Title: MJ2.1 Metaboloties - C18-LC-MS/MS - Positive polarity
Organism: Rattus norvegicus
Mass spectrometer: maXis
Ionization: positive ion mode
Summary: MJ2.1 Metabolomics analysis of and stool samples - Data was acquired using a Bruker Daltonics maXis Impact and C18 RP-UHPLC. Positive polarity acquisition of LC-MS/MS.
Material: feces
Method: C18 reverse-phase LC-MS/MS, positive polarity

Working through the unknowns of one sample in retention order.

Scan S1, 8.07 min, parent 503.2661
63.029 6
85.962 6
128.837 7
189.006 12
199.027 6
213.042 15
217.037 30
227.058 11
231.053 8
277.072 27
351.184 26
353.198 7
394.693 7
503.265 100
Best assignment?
Formula candidates: C32H36N2NaO2+ (score 0.09, explains 78%).

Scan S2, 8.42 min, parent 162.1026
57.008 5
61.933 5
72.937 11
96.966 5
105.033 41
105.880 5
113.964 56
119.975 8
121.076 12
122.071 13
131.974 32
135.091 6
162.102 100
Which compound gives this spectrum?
Best ion formula, uncertain: C9H12N3+. This spectrum alone may not be enough to confirm it.

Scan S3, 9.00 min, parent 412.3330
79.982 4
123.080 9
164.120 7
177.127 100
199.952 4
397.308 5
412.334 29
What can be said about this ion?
Formula candidates: C24H47NO2P+ (score 0.13, explains 56%); C26H42N3O+ (score 0.11, explains 63%). By mass alone: 123.080 C8H11O+.
